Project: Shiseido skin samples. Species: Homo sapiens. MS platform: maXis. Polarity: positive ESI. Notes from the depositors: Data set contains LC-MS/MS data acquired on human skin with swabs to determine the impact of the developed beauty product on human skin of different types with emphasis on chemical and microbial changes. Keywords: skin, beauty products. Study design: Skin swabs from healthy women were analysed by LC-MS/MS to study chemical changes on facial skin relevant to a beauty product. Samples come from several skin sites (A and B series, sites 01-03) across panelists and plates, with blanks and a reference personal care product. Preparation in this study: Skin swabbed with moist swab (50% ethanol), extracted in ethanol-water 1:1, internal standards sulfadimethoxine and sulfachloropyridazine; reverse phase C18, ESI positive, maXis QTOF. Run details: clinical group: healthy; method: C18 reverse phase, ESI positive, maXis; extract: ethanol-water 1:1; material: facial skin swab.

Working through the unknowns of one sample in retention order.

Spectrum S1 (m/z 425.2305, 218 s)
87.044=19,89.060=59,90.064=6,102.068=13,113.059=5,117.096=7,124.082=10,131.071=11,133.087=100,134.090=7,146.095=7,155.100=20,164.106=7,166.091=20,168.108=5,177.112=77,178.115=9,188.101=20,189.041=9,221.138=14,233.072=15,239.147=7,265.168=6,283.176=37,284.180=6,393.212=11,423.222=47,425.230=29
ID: Small ions: 89.060 C4H9O2+, 87.044 C4H7O2+. Possible markers: 89.060 (polyethylene glycol unit). Formula: undetermined. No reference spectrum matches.

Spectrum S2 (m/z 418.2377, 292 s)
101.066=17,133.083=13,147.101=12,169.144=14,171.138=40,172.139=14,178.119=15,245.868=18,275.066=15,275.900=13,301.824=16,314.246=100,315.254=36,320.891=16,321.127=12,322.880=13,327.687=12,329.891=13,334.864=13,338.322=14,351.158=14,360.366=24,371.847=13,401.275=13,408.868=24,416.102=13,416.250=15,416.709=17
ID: Formula candidates: C20H37NO6P+, score 0.13. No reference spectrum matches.

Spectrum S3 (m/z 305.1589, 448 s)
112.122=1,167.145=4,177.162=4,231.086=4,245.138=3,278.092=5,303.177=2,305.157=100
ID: Mass differences fit C2H4O2 to 245.138. Small ions: 167.145 C11H19O+. Formula: undetermined. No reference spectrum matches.

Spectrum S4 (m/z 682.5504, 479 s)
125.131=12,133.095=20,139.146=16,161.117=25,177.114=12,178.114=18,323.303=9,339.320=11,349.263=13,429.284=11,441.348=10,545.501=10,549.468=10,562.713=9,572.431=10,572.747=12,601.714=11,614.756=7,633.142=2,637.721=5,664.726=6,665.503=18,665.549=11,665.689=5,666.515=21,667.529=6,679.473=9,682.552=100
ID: Best ion formula, uncertain: C36H76NO10+. This ion alone may not settle the call.

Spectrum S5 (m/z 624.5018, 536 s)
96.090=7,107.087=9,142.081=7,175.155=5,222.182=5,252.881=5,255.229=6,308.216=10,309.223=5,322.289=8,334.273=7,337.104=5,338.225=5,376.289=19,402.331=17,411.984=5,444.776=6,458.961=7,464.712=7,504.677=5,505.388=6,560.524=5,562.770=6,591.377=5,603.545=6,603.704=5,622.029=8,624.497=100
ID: Small ions: 107.087 C8H11+. Formula: undetermined. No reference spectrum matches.
